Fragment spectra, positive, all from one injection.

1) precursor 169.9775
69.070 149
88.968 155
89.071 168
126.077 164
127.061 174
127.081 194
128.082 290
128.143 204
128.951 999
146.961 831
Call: Reads as iron adduct ion (FeC4H6N2O2+). This scan alone may not settle the call. Estimated probability 0.87. RT = 347 s

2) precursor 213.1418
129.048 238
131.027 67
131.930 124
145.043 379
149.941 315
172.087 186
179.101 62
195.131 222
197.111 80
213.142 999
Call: Neutral losses: H2O to 195.131. No confident formula. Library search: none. RT = 347 s

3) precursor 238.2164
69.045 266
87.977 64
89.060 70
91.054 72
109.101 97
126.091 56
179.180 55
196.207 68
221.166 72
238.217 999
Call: Tentative composition C15H28NO+. This scan alone may not settle the call. RT = 349 s

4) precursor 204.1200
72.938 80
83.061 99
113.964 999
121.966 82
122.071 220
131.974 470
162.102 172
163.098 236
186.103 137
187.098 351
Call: No confident formula. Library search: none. RT = 348 s

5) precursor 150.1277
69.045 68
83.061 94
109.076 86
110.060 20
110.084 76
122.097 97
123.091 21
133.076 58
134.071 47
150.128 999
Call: Ion formula C10H16N+; adduct and structure open. RT = 348 s

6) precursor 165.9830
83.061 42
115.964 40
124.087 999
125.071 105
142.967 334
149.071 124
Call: Likely inorganic or metal-containing ion. This scan alone may not settle the call. Estimated probability 0.78. RT = 346 s

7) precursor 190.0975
107.060 82 = C6H7N2+ (loss of C4H5NO)
108.056 95 = C5H6N3+ (loss of C5H6O)
125.071 49 = C6H9N2O+ (loss of C4H3N)
148.087 215 = C8H10N3+ (loss of C2H2O)
149.071 64 = C8H9N2O+ (loss of C2H3N)
149.083 115 = C9H11NO+•
162.103 42 = C9H12N3+ (loss of CO)
172.087 136 = C10H10N3+ (loss of H2O)
173.082 151
190.096 999 = C10H12N3O+ (precursor)
Call: Likely formula C10H11N3O ([M+H]+, ion C10H12N3O+). Estimated probability 0.78. RT = 347 s.
Candidates for C10H11N3O [M+H]+, with the chance of each: Cc1cc(C)n2c(=O)cc(C)nc2n1 (in silico), p=10%; none of these, p=90%

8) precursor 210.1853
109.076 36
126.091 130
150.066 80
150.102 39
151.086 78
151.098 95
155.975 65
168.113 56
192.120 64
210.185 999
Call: Tentative composition C13H24NO+. RT = 347 s

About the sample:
MS platform: Q Exactive
Sample: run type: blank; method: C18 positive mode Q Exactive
Dataset: ONR Primary - Human-Plasma
